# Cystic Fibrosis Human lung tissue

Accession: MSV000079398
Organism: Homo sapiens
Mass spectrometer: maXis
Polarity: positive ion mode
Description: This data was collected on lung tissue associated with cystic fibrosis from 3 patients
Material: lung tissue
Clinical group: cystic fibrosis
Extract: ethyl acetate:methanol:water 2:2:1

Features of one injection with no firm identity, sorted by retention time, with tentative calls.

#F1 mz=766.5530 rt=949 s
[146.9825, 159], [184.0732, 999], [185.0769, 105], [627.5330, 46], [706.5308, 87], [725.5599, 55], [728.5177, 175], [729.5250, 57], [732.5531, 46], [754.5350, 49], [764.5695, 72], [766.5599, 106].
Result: C40H81NO10P+; most likely C40H80NO10P as [M+H]+. No structure assigned. A better scan would help confirm this. Confidence 0.72.
Assigned peaks: m/z 766.5599 precursor | m/z 706.5308 C38H77NO8P+ loss of C2H4O2

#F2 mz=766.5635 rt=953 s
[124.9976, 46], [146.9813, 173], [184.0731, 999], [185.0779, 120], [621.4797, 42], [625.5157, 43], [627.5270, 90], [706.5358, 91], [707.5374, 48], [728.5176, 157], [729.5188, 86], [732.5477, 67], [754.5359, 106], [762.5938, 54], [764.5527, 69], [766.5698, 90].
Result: C40H81NO10P+; most likely C40H80NO10P as [M+H]+. No structure assigned. A better scan would help confirm this. Confidence 0.73.
Assigned peaks: m/z 706.5358 C38H77NO8P+ loss of C2H4O2 | m/z 625.5157 C34H74O7P+

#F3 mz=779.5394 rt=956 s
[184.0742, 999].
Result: Likely the lipid PC 36:6 (C44H76NO8P, [M+H]+). The selected precursor is its M+1 isotope peak. Confidence 0.77.

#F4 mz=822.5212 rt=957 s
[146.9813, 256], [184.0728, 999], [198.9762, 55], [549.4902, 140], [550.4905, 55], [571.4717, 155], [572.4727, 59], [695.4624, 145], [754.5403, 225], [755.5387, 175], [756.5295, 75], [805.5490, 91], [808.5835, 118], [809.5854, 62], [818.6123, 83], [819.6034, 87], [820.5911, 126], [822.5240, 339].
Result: C45H77NO10P+; most likely C45H76NO10P as [M+H]+. No structure assigned. A better scan would help confirm this. Confidence 0.89.
Assigned peaks: m/z 822.5240 precursor | m/z 695.4624 C39H68O8P+ | m/z 571.4717 C37H63O4+ | m/z 550.4905 C31H69NO4P+ | m/z 549.4902 C35H65O4+

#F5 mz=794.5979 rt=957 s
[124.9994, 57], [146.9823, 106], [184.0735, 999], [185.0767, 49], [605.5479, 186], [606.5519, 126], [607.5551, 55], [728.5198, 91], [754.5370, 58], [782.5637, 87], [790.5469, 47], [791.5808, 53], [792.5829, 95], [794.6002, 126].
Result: Tentatively the lipid PC O-38:5 (C46H84NO7P, [M+H]+). A better scan would help confirm this. Confidence 0.53.

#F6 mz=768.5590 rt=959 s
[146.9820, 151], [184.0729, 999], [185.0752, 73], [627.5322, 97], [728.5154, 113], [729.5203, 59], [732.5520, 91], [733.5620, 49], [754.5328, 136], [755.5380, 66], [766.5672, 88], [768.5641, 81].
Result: Ion formula probably C43H79NO8P+. Likely class: Glycerophospholipids. A better scan would help confirm this. Confidence 0.88.
Assigned peaks: m/z 754.5328 C42H77NO8P+ loss of CH2 | m/z 728.5154 C40H75NO8P+ loss of C3H4 | m/z 627.5322 C41H71O4+

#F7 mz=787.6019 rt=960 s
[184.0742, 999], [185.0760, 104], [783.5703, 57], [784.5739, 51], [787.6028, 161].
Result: The ion is C44H85NO8P+. Likely class: Glycerophospholipids. The selected precursor is its M+1 isotope peak. Confidence 0.92.

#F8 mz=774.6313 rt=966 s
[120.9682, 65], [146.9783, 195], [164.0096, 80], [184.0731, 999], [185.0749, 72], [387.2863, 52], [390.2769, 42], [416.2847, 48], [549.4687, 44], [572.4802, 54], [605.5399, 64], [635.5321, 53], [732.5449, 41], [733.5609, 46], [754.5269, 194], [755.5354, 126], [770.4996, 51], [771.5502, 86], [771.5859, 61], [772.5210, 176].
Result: Tentatively the lipid PC O-36:1 (C44H88NO7P, [M+H]+). A better scan would help confirm this. Confidence 0.61.
Assigned peaks: m/z 635.5321 C36H76O6P+ | m/z 572.4802 C33H67NO4P+ | m/z 387.2863 C25H39O3+ | m/z 164.0096 C4H7NO4P+ | m/z 120.9682 C2H2O4P+

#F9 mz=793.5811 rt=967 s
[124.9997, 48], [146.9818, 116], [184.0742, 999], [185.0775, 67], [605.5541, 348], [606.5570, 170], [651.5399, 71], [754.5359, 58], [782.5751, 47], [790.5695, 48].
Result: Tentatively the lipid PC 34:1;O2 (C42H82NO10P, [M+H]+). The selected precursor is its M+1 isotope peak. Confidence 0.58.

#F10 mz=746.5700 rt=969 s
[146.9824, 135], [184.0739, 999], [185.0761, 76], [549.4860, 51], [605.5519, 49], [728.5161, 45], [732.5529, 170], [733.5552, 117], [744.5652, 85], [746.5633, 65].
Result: C41H81NO8P+; most likely C41H80NO8P as [M+H]+. No structure assigned. Confidence 0.96.
Assigned peaks: m/z 746.5633 precursor | m/z 732.5529 C40H79NO8P+ loss of CH2 | m/z 605.5519 C39H73O4+ | m/z 549.4860 C35H65O4+

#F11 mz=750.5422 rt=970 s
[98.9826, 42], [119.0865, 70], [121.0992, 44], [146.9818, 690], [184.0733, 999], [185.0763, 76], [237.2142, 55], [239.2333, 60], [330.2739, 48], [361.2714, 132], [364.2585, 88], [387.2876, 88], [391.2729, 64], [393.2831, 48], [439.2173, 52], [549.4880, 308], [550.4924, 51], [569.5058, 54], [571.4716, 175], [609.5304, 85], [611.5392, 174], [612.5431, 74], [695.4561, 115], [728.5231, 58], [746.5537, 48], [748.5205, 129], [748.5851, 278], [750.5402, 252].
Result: Ion formula probably C43H77NO7P+. A better scan would help confirm this. Confidence 0.75.
Assigned peaks: m/z 750.5402 precursor | m/z 611.5392 C41H71O3+ | m/z 571.4716 C37H63O4+ | m/z 549.4880 C35H65O4+ | m/z 387.2876 C25H39O3+ | m/z 364.2585 C18H39NO4P+ | m/z 361.2714 C23H37O3+ | m/z 119.0865 C9H11+ | m/z 98.9826 H4O4P+

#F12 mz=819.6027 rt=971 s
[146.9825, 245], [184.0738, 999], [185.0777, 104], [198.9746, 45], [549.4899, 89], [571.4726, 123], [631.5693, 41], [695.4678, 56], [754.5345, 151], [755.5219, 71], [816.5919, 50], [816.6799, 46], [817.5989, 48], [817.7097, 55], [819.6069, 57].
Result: Tentatively the lipid SM 42:7;O3 (C47H83N2O7P, [M+H]+). A better scan would help confirm this. Confidence 0.66.
Assigned peaks: m/z 819.6069 precursor | m/z 198.9746 C2H4N2O7P+

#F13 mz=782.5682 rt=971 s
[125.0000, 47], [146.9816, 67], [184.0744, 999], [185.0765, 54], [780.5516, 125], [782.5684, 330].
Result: Ion formula probably C44H81NO8P+. Likely class: Glycerophospholipids. Confidence 0.70.

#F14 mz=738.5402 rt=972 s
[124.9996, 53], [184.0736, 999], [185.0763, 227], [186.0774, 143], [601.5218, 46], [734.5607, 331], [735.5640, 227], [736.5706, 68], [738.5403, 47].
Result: Ion formula probably C42H77NO7P+. Confidence 0.69.
Assigned peaks: m/z 738.5403 precursor | m/z 601.5218 C39H69O4+

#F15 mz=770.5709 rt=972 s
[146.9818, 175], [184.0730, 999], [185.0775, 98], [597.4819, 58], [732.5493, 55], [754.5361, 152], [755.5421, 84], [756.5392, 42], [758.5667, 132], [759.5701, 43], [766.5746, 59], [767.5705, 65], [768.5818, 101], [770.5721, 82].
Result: C43H81NO8P+; most likely C43H80NO8P as [M+H]+. No structure assigned. Likely class: Glycerophospholipids. A better scan would help confirm this. Confidence 0.82.
Assigned peaks: m/z 770.5721 precursor | m/z 754.5361 C42H77NO8P+ loss of CH4 | m/z 732.5493 C40H79NO8P+ loss of C3H2 | m/z 597.4819 C32H70O7P+
